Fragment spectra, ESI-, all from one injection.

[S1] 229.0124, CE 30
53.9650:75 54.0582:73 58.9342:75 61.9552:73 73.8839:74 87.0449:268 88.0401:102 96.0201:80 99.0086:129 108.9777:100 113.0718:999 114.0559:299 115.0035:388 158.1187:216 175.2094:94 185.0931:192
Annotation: Ion formula probably C5H10O8P-. A better scan would help confirm this. Some main peaks are unassigned, so the spectrum may be mixed. RT 3.0 min.

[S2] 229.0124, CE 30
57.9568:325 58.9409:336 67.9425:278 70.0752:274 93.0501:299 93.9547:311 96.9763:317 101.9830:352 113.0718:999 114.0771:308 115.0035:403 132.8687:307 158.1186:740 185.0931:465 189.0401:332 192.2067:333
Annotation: Ion formula probably C5H10O8P-. A better scan would help confirm this. Some main peaks are unassigned, so the spectrum may be mixed. RT 3.1 min.

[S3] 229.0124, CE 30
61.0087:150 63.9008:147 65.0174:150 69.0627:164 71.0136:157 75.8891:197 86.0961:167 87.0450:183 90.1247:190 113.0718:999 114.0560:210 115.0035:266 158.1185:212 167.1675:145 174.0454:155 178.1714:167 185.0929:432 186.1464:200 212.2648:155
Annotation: Ion formula probably C5H10O8P-. A better scan would help confirm this. Some main peaks are unassigned, so the spectrum may be mixed. RT 3.1 min.

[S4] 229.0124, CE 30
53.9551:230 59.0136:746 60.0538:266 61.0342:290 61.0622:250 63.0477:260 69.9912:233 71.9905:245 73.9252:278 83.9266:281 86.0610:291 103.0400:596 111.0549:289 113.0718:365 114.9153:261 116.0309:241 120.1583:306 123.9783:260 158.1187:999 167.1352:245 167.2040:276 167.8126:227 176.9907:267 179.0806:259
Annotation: Ion formula probably C5H10O8P-. A better scan would help confirm this. Some main peaks are unassigned, so the spectrum may be mixed. RT 3.0 min.

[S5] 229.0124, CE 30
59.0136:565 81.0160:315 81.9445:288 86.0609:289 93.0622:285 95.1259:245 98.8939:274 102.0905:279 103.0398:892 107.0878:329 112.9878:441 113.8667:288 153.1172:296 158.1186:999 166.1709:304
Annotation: The ion is C5H10O8P-. A better scan would help confirm this. Some main peaks are unassigned, so the spectrum may be mixed. RT 3.2 min.

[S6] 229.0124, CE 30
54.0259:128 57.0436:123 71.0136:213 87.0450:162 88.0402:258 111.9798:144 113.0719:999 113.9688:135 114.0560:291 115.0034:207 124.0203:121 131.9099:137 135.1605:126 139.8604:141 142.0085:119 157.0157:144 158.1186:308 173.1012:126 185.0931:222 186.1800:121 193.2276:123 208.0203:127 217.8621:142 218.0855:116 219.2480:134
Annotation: Ion formula probably C5H10O8P-. A better scan would help confirm this. Some main peaks are unassigned, so the spectrum may be mixed. RT 3.1 min.

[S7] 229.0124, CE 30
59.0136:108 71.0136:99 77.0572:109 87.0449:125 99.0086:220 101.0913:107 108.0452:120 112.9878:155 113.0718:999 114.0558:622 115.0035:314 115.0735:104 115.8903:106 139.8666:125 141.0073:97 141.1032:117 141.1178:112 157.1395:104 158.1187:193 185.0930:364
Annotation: Ion formula probably C5H10O8P-. A better scan would help confirm this. Some main peaks are unassigned, so the spectrum may be mixed. RT 3.1 min.

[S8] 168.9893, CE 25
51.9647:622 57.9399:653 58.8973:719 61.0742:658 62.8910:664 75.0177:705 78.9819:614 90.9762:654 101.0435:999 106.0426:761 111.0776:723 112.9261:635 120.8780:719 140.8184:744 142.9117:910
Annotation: Reads as inorganic or metal-containing ion. Estimated probability 0.65. RT 3.1 min.

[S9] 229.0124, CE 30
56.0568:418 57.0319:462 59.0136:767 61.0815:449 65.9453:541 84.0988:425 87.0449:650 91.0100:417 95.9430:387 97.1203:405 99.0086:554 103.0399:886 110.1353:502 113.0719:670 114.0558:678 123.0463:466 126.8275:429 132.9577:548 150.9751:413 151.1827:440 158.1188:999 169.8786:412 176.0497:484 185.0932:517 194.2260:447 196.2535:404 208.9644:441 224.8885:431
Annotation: Ion formula probably C5H10O8P-. A better scan would help confirm this. Some main peaks are unassigned, so the spectrum may be mixed. RT 3.2 min.

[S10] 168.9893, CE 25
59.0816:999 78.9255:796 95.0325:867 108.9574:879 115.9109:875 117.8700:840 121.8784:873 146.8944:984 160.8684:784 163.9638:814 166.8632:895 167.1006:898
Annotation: Reads as inorganic or metal-containing ion. Estimated probability 0.65. RT 3.1 min.

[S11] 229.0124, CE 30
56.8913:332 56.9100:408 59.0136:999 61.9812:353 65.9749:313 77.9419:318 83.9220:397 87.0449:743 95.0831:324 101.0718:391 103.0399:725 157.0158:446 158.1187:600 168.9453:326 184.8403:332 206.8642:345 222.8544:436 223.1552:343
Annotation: Ion formula probably C5H10O8P-. A better scan would help confirm this. Some main peaks are unassigned, so the spectrum may be mixed. RT 3.2 min.

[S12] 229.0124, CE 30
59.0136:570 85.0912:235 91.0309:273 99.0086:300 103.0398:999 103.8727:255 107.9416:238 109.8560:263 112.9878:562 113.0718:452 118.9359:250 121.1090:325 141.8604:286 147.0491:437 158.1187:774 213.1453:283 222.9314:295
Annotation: Ion formula probably C5H10O8P-. A better scan would help confirm this. Some main peaks are unassigned, so the spectrum may be mixed. RT 3.2 min.

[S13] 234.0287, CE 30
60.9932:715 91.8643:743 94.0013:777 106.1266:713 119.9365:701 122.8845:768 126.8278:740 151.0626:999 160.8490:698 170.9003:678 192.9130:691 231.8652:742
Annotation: Reads as inorganic or metal-containing ion. Estimated probability 0.65. RT 3.1 min.

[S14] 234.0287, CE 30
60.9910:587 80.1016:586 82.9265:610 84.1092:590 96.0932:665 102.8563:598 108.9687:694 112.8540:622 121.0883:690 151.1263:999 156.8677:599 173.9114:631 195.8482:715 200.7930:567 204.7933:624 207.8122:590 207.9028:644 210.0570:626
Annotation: Reads as inorganic or metal-containing ion. Estimated probability 0.65. RT 3.0 min.

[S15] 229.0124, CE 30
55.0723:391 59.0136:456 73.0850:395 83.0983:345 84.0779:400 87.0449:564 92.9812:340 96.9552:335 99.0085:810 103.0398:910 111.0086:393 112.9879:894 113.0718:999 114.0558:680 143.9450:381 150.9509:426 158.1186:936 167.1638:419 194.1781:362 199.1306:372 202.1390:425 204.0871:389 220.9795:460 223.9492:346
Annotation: Ion formula probably C5H10O8P-. A better scan would help confirm this. Some main peaks are unassigned, so the spectrum may be mixed. RT 3.2 min.

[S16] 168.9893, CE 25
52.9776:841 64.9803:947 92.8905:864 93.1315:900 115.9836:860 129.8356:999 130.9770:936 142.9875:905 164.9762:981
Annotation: Reads as inorganic or metal-containing ion. Estimated probability 0.65. RT 3.2 min.

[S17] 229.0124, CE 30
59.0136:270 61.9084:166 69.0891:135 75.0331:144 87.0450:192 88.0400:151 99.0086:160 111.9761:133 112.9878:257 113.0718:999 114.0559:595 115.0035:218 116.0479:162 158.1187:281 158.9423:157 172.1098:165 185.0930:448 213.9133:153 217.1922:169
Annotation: Ion formula probably C5H10O8P-. A better scan would help confirm this. Some main peaks are unassigned, so the spectrum may be mixed. RT 3.2 min.

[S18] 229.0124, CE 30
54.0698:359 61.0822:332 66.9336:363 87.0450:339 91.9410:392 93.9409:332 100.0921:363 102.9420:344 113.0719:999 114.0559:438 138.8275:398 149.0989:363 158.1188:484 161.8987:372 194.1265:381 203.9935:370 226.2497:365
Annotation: Ion formula probably C5H10O8P-. A better scan would help confirm this. Some main peaks are unassigned, so the spectrum may be mixed. RT 3.1 min.

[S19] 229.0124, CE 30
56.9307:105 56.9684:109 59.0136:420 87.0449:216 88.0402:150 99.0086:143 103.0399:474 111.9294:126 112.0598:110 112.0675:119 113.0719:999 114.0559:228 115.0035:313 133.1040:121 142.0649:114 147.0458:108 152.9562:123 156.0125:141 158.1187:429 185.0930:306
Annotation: Ion formula probably C5H10O8P-. A better scan would help confirm this. Some main peaks are unassigned, so the spectrum may be mixed. RT 3.0 min.

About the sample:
Organism or sample type: Mus musculus
MS platform: Thermo Scientific Orbitrap Fusion
Preparation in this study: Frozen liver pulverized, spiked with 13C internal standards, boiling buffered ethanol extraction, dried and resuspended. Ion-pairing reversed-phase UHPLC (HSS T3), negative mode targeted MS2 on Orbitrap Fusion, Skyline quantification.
Material: liver
Treatment: 5% glycerol in drinking water
Method: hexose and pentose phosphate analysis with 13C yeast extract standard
Time: 2 days
Genotype: Slc25a13 and Gpd2 double knockout
Data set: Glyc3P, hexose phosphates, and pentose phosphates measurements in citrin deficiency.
